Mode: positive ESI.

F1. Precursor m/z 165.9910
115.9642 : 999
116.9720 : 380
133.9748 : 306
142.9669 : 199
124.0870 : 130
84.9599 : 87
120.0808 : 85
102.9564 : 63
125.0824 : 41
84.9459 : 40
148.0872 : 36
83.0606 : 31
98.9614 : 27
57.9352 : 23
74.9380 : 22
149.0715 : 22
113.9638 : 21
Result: Reads as inorganic or metal-containing ion. Elutes at 7.2 min.

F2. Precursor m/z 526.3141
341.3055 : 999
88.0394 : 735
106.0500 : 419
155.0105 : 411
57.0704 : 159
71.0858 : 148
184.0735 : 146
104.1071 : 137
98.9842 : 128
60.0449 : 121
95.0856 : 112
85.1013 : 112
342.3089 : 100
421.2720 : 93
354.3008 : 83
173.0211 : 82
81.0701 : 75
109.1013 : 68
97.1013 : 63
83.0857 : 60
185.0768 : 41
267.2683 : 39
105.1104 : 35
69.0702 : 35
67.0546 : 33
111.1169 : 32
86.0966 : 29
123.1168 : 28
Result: A weak lead: LPS 18:0, C24H48NO9P, [M+H]+. Elutes at 7.2 min.
Peak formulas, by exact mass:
- 57.0704 C4H9+
- 60.0449 C2H6NO+
- 71.0858 C5H11+
- 81.0701 C6H9+
- 83.0857 C6H11+
- 85.1013 C6H13+
- 88.0394 C3H6NO2+
- 95.0856 C7H11+
- 97.1013 C7H13+
- 98.9842 H4O4P+
- 104.1071 C5H14NO+
- 106.0500 C3H8NO3+
- 109.1013 C8H13+
- 155.0105 C3H8O5P+
- 173.0211 C3H10O6P+
- 184.0735 C5H15NO4P+
- 341.3055 C21H41O3+
- 354.3008 C21H40NO3+
- 421.2720 C21H42O6P+

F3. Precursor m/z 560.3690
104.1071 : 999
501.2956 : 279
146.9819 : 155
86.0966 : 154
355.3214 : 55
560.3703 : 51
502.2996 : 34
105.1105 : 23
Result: A weak lead: LPC 19:0, C27H56NO7P, [M+Na]+. Elutes at 7.2 min.
Peak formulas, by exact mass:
- 86.0966 C5H12N+
- 104.1071 C5H14NO+
- 146.9819 C2H5NaO4P+
- 355.3214 C22H43O3+
- 501.2956 C24H47NaO7P+ (C3H9N lost)
- 560.3703 C27H56NNaO7P+ precursor

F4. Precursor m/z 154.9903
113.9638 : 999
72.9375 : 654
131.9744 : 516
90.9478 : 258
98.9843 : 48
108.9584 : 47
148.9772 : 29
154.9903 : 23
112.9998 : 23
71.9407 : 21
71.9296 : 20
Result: Reads as inorganic or metal-containing ion. Elutes at 7.2 min.

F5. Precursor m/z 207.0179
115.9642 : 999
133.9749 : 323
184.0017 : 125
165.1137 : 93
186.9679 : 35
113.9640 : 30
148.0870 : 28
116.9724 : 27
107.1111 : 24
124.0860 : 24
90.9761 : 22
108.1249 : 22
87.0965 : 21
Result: Reads as inorganic or metal-containing ion. This scan alone may not settle the call. Elutes at 7.2 min.

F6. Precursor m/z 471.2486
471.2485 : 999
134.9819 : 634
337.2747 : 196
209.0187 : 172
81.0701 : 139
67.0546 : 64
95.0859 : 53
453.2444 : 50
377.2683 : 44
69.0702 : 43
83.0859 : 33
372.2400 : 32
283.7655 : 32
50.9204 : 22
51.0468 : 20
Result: [M+Na]+ of C22H41O7P; a weak lead is CCCCCC=CCC=CCCCCCCCC(=O)OCC(O)COP(=O)(O)OC or something close to it. Likely class: Glycerophospholipids. Elutes at 7.2 min.
Peak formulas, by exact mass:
- 67.0546 C5H7+
- 69.0702 C5H9+
- 81.0701 C6H9+
- 83.0859 C6H11+
- 95.0859 C7H11+
- 134.9819 CH5NaO4P+
- 209.0187 C4H11NaO6P+
- 337.2747 C21H37O3+
- 471.2485 C22H41NaO7P+ precursor
Ranked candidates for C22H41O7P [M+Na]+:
- CCCCCC=CCC=CCCCCCCCC(=O)OCC(O)COP(=O)(O)OC, p=0.55
- CCCCCC=CCC=CCCCCCCCC(=O)OC(CO)COP(=O)(O)OC (in silico), p=0.04
- not listed, p=0.41

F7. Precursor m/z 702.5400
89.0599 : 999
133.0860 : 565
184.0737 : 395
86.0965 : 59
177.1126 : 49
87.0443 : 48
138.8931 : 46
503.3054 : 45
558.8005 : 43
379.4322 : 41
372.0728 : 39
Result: Low-mass fragments fit 133.0860 C6H13O3+, 89.0599 C4H9O2+, 86.0965 C5H12N+. No formula scored well. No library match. Elutes at 7.3 min.

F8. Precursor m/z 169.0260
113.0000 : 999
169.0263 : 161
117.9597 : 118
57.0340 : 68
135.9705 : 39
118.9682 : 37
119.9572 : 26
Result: Likely formula C4H9O5P ([M+H]+, ion C4H10O5P+). Likely class: Organic phosphoric acids and derivatives. This scan alone may not settle the call. Elutes at 7.3 min.
Peak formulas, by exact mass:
- 57.0340 C3H5O+
- 113.0000 CH6O4P+ (C3H4O lost)
- 169.0263 C4H10O5P+ precursor
Ranked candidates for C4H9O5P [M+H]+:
- methyl oxiran-2-ylmethyl hydrogen phosphate, COP(=O)(O)OCC1CO1, p=0.12
- COP1(=O)OCC(O)CO1, p=0.03
- not listed, p=0.85

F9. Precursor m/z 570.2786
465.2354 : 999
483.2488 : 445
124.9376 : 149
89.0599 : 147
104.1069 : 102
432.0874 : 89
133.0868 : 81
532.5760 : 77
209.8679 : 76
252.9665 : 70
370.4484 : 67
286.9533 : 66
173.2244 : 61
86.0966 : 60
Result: Low-mass fragments fit 104.1069 C5H14NO+, 89.0599 C4H9O2+, 86.0966 C5H12N+. No formula scored well. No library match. Elutes at 7.3 min.

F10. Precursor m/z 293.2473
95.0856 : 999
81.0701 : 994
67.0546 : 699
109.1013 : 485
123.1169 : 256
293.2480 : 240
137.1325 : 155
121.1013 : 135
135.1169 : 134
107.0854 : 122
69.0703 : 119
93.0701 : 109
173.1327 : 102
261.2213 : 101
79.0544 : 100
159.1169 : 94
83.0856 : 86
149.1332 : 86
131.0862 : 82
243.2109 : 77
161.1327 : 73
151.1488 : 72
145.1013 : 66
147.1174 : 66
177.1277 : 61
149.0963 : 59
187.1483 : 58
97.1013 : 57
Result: A weak lead: FA 18:3 methyl ester, C19H32O2, [M+H]+. Elutes at 7.3 min.
Peak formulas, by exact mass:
- 67.0546 C5H7+
- 69.0703 C5H9+
- 79.0544 C6H7+
- 81.0701 C6H9+
- 83.0856 C6H11+
- 93.0701 C7H9+
- 95.0856 C7H11+
- 97.1013 C7H13+
- 107.0854 C8H11+
- 109.1013 C8H13+
- 121.1013 C9H13+
- 123.1169 C9H15+
- 131.0862 C10H11+
- 135.1169 C10H15+
- 137.1325 C10H17+
- 145.1013 C11H13+
- 147.1174 C11H15+
- 149.0963 C10H13O+
- 149.1332 C11H17+
- 151.1488 C11H19+
- 159.1169 C12H15+
- 161.1327 C12H17+
- 177.1277 C12H17O+
- 243.2109 C18H27+ (CH6O2 lost)
- 261.2213 C18H29O+ (CH4O lost)
- 293.2480 C19H33O2+ precursor

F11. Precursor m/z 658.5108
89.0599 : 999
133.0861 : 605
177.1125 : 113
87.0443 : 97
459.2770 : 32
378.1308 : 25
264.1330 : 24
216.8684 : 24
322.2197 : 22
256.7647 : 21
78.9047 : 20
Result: Likely formula C33H68O11 ([M+NH4]+, ion C33H72NO11+). Likely class: Organooxygen compounds. Elutes at 7.3 min.
Peak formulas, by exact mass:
- 87.0443 C4H7O2+
- 89.0599 C4H9O2+
- 133.0861 C6H13O3+
- 177.1125 C8H17O4+
Ranked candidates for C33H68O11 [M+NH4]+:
- C13-Alcohol-10-ethoxylate, CCCCCCCCCCCCCOCCOCCOCCOCCOCCOCCOCCOCCOCCOCCO, p=0.23
- CCCCCCCCCCCC(C)OCCOCCOCCOCCOCCOCCOCCOCCOCCOCCO, p=0.20
- CC(C)CCCCCCCCCCOCCOCCOCCOCCOCCOCCOCCOCCOCCOCCO, p=0.05
- not listed, p=0.52

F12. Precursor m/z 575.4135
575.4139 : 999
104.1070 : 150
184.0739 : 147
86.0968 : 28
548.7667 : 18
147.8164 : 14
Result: Low-mass fragments fit 104.1070 C5H14NO+, 86.0968 C5H12N+. No formula scored well. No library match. Elutes at 7.3 min.

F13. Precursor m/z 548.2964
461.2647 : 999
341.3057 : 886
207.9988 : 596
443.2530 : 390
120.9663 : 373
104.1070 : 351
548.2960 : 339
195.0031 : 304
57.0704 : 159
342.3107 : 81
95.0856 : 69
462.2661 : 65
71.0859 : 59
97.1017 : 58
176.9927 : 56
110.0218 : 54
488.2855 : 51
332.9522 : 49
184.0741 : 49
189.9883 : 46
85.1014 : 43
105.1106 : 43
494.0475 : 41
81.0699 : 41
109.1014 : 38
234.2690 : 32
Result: A weak lead: LPS 18:0, C24H48NO9P, [M+Na]+. Elutes at 7.4 min.
Peak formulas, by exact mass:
- 57.0704 C4H9+
- 71.0859 C5H11+
- 81.0699 C6H9+
- 85.1014 C6H13+
- 95.0856 C7H11+
- 97.1017 C7H13+
- 104.1070 C5H14NO+
- 110.0218 C3H5NNaO2+
- 176.9927 C3H7NaO5P+
- 189.9883 C3H6NNaO5P+
- 195.0031 C3H9NaO6P+
- 207.9988 C3H8NNaO6P+
- 341.3057 C21H41O3+
- 443.2530 C21H41NaO6P+
- 461.2647 C21H43NaO7P+ (C3H5NO2 lost)
- 548.2960 C24H48NNaO9P+ precursor

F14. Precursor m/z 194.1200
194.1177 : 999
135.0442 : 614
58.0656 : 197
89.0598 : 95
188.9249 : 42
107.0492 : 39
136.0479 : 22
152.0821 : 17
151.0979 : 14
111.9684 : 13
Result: Likely formula C11H15NO2 ([M+H]+, ion C11H16NO2+). Elutes at 7.4 min.
Peak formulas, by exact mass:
- 58.0656 C3H8N+
- 107.0492 C7H7O+ (C4H9NO lost)
- 135.0442 C8H7O2+ (C3H9N lost)
- 194.1177 C11H16NO2+ precursor
Ranked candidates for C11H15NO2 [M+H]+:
- Butyl 4-aminobenzoate, CCCCOC(=O)c1ccc(N)cc1, p=0.20
- pentyl pyridine-4-carboxylate, CCCCCOC(=O)c1ccncc1, p=0.04
- not listed, p=0.76

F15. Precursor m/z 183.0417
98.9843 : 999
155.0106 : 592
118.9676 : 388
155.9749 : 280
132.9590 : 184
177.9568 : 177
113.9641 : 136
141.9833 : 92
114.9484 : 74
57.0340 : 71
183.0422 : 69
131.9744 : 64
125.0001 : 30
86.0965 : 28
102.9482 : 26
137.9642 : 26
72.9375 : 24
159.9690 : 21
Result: Likely formula C5H11O5P ([M+H]+, ion C5H12O5P+). Likely class: Organic phosphoric acids and derivatives. Elutes at 7.4 min.
Peak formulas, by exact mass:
- 57.0340 C3H5O+
- 98.9843 H4O4P+ (C5H8O lost)
- 155.0106 C3H8O5P+ (C2H4 lost)
- 183.0422 C5H12O5P+ precursor
Ranked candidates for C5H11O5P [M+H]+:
- ethyl oxiran-2-ylmethyl hydrogen phosphate, CCOP(=O)(O)OCC1CO1, p=0.20
- CCOP1(=O)OCC(CO)O1 (in silico), p=0.09
- CCOP1(=O)OCC(O)CO1 (in silico), p=0.03
- not listed, p=0.68

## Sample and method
Organism or sample type: Mus musculus
Acquired on: Q Exactive
Study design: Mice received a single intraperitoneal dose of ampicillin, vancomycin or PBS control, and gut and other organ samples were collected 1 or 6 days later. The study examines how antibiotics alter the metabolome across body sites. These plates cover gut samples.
Material: jejunum
Method: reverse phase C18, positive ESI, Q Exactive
Extract: methanol-water (1:1)
Data set: ABX 3D Mouse Plates 1-16
MassIVE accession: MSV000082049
